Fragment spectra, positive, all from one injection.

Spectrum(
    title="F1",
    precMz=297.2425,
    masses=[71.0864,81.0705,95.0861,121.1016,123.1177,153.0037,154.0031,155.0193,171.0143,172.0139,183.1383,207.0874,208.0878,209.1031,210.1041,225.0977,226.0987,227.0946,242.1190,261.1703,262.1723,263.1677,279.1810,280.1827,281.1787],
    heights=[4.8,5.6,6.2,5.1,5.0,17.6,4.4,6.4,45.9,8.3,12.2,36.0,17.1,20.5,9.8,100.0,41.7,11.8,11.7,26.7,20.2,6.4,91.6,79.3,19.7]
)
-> Tentative composition C18H33O3+. Some main peaks are unassigned, so the spectrum may be mixed. It comes off at 33.9 min.

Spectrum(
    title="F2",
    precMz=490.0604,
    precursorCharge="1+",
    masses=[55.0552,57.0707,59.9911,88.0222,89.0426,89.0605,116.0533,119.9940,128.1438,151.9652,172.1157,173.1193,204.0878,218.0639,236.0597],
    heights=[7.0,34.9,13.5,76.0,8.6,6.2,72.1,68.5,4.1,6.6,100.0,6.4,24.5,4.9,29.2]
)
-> Small ions: 89.0605 C4H9O2+, 57.0707 C4H9+, 55.0552 C4H7+. It comes off at 33.9 min.

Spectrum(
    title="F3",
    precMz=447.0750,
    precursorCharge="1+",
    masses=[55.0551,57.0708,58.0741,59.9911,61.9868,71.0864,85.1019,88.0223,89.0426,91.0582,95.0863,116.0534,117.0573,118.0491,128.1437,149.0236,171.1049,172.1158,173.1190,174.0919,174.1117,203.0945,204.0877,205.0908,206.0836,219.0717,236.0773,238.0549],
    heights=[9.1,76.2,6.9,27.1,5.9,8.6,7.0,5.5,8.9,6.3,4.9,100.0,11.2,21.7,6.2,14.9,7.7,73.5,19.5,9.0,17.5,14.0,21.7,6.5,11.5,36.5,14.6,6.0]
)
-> Small ions: 128.1437 C8H18N+, 85.1019 C6H13+, 71.0864 C5H11+, 57.0708 C4H9+, 55.0551 C4H7+. It comes off at 33.9 min.

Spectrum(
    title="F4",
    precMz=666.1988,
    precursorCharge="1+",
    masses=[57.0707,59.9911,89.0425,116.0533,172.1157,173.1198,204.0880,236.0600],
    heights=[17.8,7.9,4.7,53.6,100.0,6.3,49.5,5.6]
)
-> Small ions: 57.0707 C4H9+. Tentative formulas, best first: C32H37NNaO11S+ (95% of fragment height). It comes off at 34.0 min.

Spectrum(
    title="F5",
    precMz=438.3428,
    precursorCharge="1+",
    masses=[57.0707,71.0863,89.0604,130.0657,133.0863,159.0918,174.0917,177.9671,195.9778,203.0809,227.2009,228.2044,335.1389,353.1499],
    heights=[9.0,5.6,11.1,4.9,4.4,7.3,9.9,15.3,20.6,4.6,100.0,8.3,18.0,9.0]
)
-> Small ions: 159.0918 C10H11N2+, 89.0604 C4H9O2+, 71.0863 C5H11+, 57.0707 C4H9+. Tentative formulas, best first: C22H48NO7+ (55% of fragment height). It comes off at 34.0 min.

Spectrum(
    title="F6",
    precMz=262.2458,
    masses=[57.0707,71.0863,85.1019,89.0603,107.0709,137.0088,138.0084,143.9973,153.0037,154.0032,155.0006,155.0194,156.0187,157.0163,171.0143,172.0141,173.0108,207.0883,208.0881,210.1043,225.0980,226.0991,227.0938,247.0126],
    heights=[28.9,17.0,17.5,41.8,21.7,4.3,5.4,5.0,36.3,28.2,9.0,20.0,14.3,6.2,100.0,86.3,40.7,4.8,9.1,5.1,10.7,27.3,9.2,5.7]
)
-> Small ions: 57.0707 C4H9+. It comes off at 34.0 min.

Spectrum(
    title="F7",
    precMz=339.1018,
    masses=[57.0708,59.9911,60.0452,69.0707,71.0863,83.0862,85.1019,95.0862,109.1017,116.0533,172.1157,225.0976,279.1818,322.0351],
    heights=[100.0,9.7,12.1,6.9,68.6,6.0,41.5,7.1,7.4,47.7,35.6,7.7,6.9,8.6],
    ann=["C4H9+","CH2NS+","","C5H9+","C5H11+","C6H11+","C6H13+","C7H11+","C8H13+","C5H10NS+","C9H18NS+","","",""]
)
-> C16H23N2S3+; most likely C16H22N2S3 as [M+H]+. No structure assigned. It comes off at 34.0 min.

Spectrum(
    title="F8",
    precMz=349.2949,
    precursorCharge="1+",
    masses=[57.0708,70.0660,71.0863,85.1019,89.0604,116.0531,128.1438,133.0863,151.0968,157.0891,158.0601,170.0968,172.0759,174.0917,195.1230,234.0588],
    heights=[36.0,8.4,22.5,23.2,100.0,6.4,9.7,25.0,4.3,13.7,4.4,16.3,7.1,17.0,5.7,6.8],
    ann=["C4H9+","","C5H11+","C6H13+","","","","","C6H15O4+","","","","","","C8H19O5+",""]
)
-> [M+H]+ of C19H40O5; a weak lead is 2-[2-[2-(2-undecoxyethoxy)ethoxy]ethoxy]ethanol, CCCCCCCCCCCOCCOCCOCCOCCO or something close to it. Likely class: Organooxygen compounds. It comes off at 34.0 min.
Chance of each structure for C19H40O5 [M+H]+: 2-[2-[2-(2-undecoxyethoxy)ethoxy]ethoxy]ethanol, CCCCCCCCCCCOCCOCCOCCOCCO: 68%; not listed: 32%

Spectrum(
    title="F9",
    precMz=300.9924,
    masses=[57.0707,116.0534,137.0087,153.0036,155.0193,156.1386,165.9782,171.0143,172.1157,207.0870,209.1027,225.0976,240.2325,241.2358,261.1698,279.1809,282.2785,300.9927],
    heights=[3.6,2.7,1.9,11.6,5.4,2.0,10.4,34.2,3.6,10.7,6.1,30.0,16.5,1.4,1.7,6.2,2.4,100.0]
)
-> The ion is C14H9N2S3+. A better scan would help confirm this. It comes off at 34.0 min.

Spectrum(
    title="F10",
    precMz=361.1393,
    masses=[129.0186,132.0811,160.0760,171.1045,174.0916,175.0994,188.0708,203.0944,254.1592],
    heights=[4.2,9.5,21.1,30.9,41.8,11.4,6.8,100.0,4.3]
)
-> Small ions: 132.0811 C9H10N+. Tentative formulas, best first: C18H21N2O6+ (84% of fragment height). It comes off at 34.0 min.

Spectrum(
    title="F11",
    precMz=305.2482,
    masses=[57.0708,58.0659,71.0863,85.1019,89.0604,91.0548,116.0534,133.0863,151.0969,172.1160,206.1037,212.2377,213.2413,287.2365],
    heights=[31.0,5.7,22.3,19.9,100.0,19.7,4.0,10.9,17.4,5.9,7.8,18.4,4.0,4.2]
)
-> Small ions: 91.0548 C7H7+, 89.0604 C4H9O2+, 85.1019 C6H13+, 71.0863 C5H11+, 58.0659 C3H8N+, 57.0708 C4H9+. Often a marker: 91.0548 (benzyl or tropylium), 89.0604 (polyethylene glycol unit); isomers are possible. It comes off at 34.0 min.

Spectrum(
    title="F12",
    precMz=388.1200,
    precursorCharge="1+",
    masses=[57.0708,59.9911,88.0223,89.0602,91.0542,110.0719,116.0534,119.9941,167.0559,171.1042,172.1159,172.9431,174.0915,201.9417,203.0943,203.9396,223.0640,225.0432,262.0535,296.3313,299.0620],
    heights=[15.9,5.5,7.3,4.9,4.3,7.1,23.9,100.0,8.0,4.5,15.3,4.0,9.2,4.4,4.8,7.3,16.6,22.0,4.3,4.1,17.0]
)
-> Small ions: 110.0719 C5H8N3+, 57.0708 C4H9+. It comes off at 34.0 min.

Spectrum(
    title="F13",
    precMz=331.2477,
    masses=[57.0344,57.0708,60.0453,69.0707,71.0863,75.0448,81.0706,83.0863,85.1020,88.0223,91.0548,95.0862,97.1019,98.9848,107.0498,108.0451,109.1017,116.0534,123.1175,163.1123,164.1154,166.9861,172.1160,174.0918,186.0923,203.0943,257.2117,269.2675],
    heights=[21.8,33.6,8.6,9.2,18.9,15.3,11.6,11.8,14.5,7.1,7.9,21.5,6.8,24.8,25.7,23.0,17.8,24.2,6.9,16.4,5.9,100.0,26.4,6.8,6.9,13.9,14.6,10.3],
    ann=["C3H5O+","C4H9+","","C5H9+","C5H11+","C3H7O2+","C6H9+","C6H11+","C6H13+","","C7H7+","C7H11+","C7H13+","","C7H7O+","","C8H13+","","C9H15+","C11H15O+","","","","","","","C15H29O3+ (C3H6O2 lost)",""]
)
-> The ion is C18H35O5+. It comes off at 34.0 min.

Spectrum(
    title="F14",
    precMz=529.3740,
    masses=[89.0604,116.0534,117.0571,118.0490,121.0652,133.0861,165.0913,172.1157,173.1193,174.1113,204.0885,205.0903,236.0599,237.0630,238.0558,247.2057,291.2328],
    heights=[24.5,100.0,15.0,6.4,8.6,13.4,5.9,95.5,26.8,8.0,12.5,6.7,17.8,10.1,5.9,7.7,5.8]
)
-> Small ions: 121.0652 C8H9O+, 89.0604 C4H9O2+. Often a marker: 89.0604 (polyethylene glycol unit); isomers are possible. It comes off at 34.0 min.

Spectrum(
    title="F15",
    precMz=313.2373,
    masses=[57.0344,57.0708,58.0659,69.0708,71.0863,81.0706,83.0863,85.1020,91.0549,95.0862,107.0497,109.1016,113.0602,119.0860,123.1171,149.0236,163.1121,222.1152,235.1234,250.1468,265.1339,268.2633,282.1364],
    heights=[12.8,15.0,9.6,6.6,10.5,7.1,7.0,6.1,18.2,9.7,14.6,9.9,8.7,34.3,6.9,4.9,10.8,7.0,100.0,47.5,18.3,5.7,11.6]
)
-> Tentative composition C18H33O4+. This ion alone may not settle the call. It comes off at 34.0 min.

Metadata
Source given for the study: environmental samples
Study design: MetFish uses in situ chemical derivatization and extraction to profile exo-metabolites in hypersaline samples. Fluids from a hydraulically fractured well were sampled at several time points and derivatized for carbonyl, carboxylic acid or hydroxyl groups.
Sample: method: amino acid targeted analysis; material: fracking fluid
Project: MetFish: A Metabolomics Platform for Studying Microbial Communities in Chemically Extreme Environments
